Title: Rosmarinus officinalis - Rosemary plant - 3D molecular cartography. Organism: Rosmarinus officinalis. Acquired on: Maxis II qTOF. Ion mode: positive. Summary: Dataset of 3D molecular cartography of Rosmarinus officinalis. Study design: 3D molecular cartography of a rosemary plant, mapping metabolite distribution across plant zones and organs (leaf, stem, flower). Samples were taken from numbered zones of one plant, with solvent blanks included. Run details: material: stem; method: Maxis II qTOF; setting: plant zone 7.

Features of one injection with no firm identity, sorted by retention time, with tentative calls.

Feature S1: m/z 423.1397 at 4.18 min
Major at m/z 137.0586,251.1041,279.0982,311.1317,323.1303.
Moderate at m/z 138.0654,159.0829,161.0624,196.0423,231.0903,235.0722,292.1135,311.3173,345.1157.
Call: Tentative formulas, best first: C20H27N2O4S2+ 0.28.

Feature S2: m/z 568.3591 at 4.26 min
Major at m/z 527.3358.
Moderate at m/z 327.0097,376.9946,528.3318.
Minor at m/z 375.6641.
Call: Tentative formulas, best first: C27H55NO9P+ 0.11.

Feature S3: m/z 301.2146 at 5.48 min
Major at m/z 205.1212 [C13H17O2+ loss of C7H12],217.1190,301.2158 [C20H29O2+ (precursor)].
Moderate at m/z 199.1117 [C14H15O+],217.1440.
Minor at m/z 157.0705,166.8528,179.1269,191.1752,219.1483,231.1381 [C15H19O2+ loss of C5H10],245.0072,245.1506,269.0933.
Call: Best ion formula, uncertain: C20H29O2+. Estimated probability 0.70.

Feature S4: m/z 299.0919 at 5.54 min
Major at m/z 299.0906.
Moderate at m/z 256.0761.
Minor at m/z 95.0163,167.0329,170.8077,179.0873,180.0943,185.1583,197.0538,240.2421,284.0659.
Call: Likely formula C17H14O5 ([M+H]+, ion C17H15O5+).

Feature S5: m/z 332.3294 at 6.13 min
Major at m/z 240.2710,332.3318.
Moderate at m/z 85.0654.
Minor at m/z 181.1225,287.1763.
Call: Ion formula C23H42N+; adduct and structure open.

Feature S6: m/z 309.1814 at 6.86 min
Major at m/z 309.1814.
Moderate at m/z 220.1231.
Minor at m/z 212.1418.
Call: Ion formula C19H26NaO2+; adduct and structure open. This ion alone may not settle the call.

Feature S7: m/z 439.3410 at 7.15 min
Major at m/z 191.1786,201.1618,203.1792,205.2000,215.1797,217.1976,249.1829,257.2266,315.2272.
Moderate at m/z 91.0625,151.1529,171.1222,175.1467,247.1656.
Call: No confident match or formula.

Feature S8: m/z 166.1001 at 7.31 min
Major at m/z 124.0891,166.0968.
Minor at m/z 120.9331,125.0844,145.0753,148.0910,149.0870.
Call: Likely formula C8H11N3O ([M+H]+, ion C8H12N3O+).
